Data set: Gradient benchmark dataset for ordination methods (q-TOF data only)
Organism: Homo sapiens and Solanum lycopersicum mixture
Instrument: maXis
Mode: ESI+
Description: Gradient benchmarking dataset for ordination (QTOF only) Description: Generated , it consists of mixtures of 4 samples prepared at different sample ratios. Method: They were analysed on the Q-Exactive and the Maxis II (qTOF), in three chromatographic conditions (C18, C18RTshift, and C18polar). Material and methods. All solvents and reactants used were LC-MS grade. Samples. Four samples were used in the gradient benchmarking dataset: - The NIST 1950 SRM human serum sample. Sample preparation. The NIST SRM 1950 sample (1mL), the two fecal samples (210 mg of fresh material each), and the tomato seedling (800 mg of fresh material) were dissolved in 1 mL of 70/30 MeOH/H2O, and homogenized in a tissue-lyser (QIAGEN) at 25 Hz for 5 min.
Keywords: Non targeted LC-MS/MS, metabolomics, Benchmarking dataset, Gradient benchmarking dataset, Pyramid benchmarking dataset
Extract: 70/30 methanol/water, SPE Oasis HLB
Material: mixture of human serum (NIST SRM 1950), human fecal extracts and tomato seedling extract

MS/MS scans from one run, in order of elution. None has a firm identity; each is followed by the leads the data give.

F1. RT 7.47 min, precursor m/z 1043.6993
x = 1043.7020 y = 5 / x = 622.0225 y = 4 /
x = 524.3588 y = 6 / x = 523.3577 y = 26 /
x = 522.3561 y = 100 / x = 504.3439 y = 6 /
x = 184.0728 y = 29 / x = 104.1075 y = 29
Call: The ion is C52H105N2O14P2+. This scan alone may not settle the call. Some main peaks are unassigned, so the spectrum may be mixed.

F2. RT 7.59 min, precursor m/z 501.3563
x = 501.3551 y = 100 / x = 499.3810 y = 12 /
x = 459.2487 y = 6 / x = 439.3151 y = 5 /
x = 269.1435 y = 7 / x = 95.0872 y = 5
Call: The ion is C29H50NaO5+. Another ion of the same compound would help confirm this.

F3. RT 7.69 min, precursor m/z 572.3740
x = 185.0790 y = 9 / x = 184.0733 y = 100 id = C5H15NO4P+ /
x = 104.1090 y = 16
Call: Ion C30H55NO7P+, likely [M+H]+ of C30H54NO7P; structure open. This scan alone may not settle the call.

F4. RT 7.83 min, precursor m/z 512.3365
x = 512.3310 y = 16 / x = 494.3214 y = 24 /
x = 341.2864 y = 15 / x = 338.3067 y = 14 id = C21H40NO2+ /
x = 318.1725 y = 13 / x = 313.2972 y = 15 /
x = 312.2902 y = 63 id = C19H38NO2+ / x = 255.2330 y = 34 id = C16H31O2+ /
x = 236.0901 y = 20 / x = 217.1952 y = 8 id = C16H25+ /
x = 203.0237 y = 10 / x = 185.0763 y = 13 /
x = 184.0737 y = 100 id = C5H15NO4P+ / x = 178.1335 y = 9 /
x = 163.1485 y = 10 id = C12H19+ / x = 149.1305 y = 21 /
x = 136.0416 y = 9 / x = 135.1177 y = 17 id = C10H15+ /
x = 125.0005 y = 9 id = C2H6O4P+ / x = 123.1163 y = 13 id = C9H15+ /
x = 121.1034 y = 13 / x = 104.1066 y = 24 id = C5H14NO+
Call: Best ion formula, uncertain: C24H51NO8P+.

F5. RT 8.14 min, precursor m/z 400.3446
x = 359.2925 y = 52 / x = 341.2794 y = 23 /
x = 323.2747 y = 38 / x = 283.2641 y = 100 id = C18H35O2+ /
x = 229.1900 y = 22 / x = 203.1813 y = 28 /
x = 195.1387 y = 26 id = C12H19O2+ / x = 189.1626 y = 23 /
x = 177.1274 y = 21 id = C12H17O+ / x = 175.1472 y = 29 id = C13H19+ /
x = 163.1471 y = 31 / x = 161.1330 y = 34 id = C12H17+ /
x = 149.1332 y = 95 id = C11H17+ / x = 149.0959 y = 31 id = C10H13O+ /
x = 147.1157 y = 28 / x = 145.1008 y = 26 id = C11H13+ /
x = 135.1170 y = 87 id = C10H15+ / x = 133.0999 y = 25 /
x = 121.1019 y = 39 id = C9H13+ / x = 109.1007 y = 58 id = C8H13+ /
x = 107.0865 y = 43 id = C8H11+ / x = 95.0862 y = 28 id = C7H11+
Call: Best ion formula, uncertain: C23H46NO4+. This scan alone may not settle the call.

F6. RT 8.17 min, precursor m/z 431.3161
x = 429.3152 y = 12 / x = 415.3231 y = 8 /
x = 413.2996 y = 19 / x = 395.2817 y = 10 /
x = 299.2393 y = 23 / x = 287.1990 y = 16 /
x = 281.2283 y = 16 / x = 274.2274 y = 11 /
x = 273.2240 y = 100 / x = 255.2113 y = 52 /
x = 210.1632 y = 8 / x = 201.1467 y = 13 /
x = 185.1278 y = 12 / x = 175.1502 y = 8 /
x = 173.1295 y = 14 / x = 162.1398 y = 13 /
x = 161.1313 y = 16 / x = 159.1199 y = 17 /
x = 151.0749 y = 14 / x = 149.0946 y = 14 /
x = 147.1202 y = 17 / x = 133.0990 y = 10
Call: The ion is C27H43O4+.

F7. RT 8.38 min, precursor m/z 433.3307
x = 415.3192 y = 7 id = C27H43O3+ loss of H2O / x = 357.2830 y = 5 /
x = 274.2258 y = 20 / x = 273.2225 y = 70 id = C19H29O+ /
x = 256.2146 y = 25 / x = 255.2107 y = 100 id = C19H27+ /
x = 199.1498 y = 5 id = C15H19+ / x = 173.1308 y = 8 /
x = 162.1360 y = 4 / x = 161.1331 y = 9 id = C12H17+ /
x = 159.1159 y = 9 / x = 147.1159 y = 12
Call: [M+H]+ of C27H44O4; a weak lead is Barbourgenin, CC1C2C(CC3C4CCC5CC(O)CCC5(C)C4CCC32C)OC12CCC(CO)CO2 or something close to it.

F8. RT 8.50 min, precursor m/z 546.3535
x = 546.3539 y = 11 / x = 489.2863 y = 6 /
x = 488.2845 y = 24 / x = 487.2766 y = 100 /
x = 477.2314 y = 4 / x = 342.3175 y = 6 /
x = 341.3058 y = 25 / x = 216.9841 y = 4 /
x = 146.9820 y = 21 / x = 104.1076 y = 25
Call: A weak lead: LPC 18:0, C26H54NO7P, [M+Na]+.

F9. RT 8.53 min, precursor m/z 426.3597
x = 426.3605 y = 16 id = C25H48NO4+ (precursor) / x = 367.2905 y = 5 /
x = 325.3302 y = 21 / x = 324.3253 y = 100 id = C21H42NO+ /
x = 85.0269 y = 12
Call: The ion is C25H48NO4+. This scan alone may not settle the call.

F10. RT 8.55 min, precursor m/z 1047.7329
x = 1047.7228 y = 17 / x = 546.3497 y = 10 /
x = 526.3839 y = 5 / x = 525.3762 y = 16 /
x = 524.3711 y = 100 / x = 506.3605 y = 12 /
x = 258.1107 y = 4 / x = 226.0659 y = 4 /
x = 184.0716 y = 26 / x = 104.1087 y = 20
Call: The ion is C52H109N2O14P2+. Some main peaks are unassigned, so the spectrum may be mixed.

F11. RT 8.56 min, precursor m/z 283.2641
x = 247.2415 y = 13 id = C18H31+ loss of 2 H2O / x = 191.1784 y = 12 /
x = 177.1651 y = 12 / x = 163.1492 y = 29 /
x = 153.1270 y = 12 id = C10H17O+ / x = 150.1367 y = 20 /
x = 149.1335 y = 50 id = C11H17+ / x = 139.1123 y = 15 id = C9H15O+ /
x = 136.1183 y = 16 / x = 135.1176 y = 82 id = C10H15+ /
x = 125.0965 y = 12 id = C8H13O+ / x = 123.1182 y = 19 id = C9H15+ /
x = 122.1046 y = 10 / x = 121.1024 y = 94 id = C9H13+ /
x = 111.0819 y = 12 / x = 109.1021 y = 55 id = C8H13+ /
x = 107.0863 y = 100 id = C8H11+ / x = 97.1023 y = 16 id = C7H13+ /
x = 97.0654 y = 52 id = C6H9O+ / x = 95.0866 y = 72 id = C7H11+ /
x = 93.0711 y = 61 id = C7H9+ / x = 91.0563 y = 19
Call: Ion C18H35O2+, likely [M+H]+ of C18H34O2; structure open. Class: Fatty Acyls.

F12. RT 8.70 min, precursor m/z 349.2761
x = 239.1277 y = 5 / x = 229.9173 y = 5 /
x = 193.1582 y = 11 id = C13H21O+ / x = 180.1480 y = 31 /
x = 179.1439 y = 100 id = C12H19O+ / x = 167.1430 y = 5 id = C11H19O+ /
x = 123.0836 y = 17 / x = 109.0652 y = 7 id = C7H9O+ /
x = 101.9866 y = 4
Call: [M+H]+ of C22H36O3; a weak lead is 12,15-Epoxy-13,14-dimethyleicosa-10,12,14-trienoic acid, CCCCCc1oc(C=CCCCCCCCCC(=O)O)c(C)c1C or something close to it.
Possible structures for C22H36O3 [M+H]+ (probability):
12,15-Epoxy-13,14-dimethyleicosa-10,12,14-trienoic acid, CCCCCc1oc(C=CCCCCCCCCC(=O)O)c(C)c1C: 0.40
10-(4-octylfuran-3-yl)dec-8-enoic acid, CCCCCCCCc1cocc1CC=CCCCCCCC(=O)O: 0.04
none of these: 0.56

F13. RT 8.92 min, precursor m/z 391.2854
x = 306.8568 y = 5 / x = 305.8595 y = 5 /
x = 247.9357 y = 6 / x = 225.0435 y = 6 /
x = 207.0334 y = 5 / x = 205.1227 y = 9 id = C13H17O2+ /
x = 205.0943 y = 5 / x = 193.0797 y = 5 /
x = 191.1051 y = 28 / x = 179.0948 y = 5 /
x = 178.0923 y = 8 / x = 177.0926 y = 63 id = C11H13O2+ /
x = 165.0915 y = 39 id = C10H13O2+ / x = 165.0242 y = 5 /
x = 164.0857 y = 11 / x = 163.0751 y = 15 id = C10H11O2+ /
x = 150.0689 y = 10 id = C9H10O2+• / x = 138.0650 y = 7 /
x = 137.0970 y = 7 id = C9H13O+ / x = 137.0606 y = 100 id = C8H9O2+ /
x = 110.0626 y = 5 / x = 81.0741 y = 7
Call: Ion C24H39O4+, likely [M+H]+ of C24H38O4; structure open.
Possible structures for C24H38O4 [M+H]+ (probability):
Cc1cc(O)cc2c1OC(C)(CCCC(C)CCCC(C)CCC(=O)O)CC2 (in silico): 0.10
none of these: 0.90

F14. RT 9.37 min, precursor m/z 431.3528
x = 429.3343 y = 7 / x = 413.3448 y = 6 id = C28H45O2+ loss of H2O /
x = 367.8241 y = 6 / x = 353.1915 y = 6 /
x = 338.2023 y = 5 / x = 312.2926 y = 5 /
x = 294.2894 y = 7 / x = 273.1689 y = 5 /
x = 231.1400 y = 7 id = C15H19O2+ / x = 231.1183 y = 8 /
x = 221.1200 y = 19 / x = 219.8605 y = 6 /
x = 205.1190 y = 9 / x = 201.1642 y = 6 id = C15H21+ /
x = 191.1060 y = 6 id = C12H15O2+ / x = 177.0917 y = 17 id = C11H13O2+ /
x = 175.0709 y = 7 / x = 167.0849 y = 6 id = C13H11+ /
x = 152.0789 y = 20 / x = 151.0763 y = 100 id = C9H11O2+ /
x = 91.0462 y = 6
Call: Ion C28H47O3+, likely [M+H]+ of C28H46O3; structure open. Class: Prenol lipids.
Possible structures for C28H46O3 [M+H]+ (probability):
Cc1c(O)cc2c(c1C)OC(C)(C(=O)CCC(C)CCCC(C)CCCC(C)C)CC2 (in silico): 0.08
Cc1c(O)cc2c(c1C)OC(C)(CCCC(C)CCCC(C)CCCC(C)C)CC2=O: 0.04
none of these: 0.88

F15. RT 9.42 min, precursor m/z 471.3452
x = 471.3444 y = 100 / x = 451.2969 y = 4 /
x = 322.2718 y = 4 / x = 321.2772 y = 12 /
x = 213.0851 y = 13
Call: Best ion formula, uncertain: C28H48NaO4+. This scan alone may not settle the call.
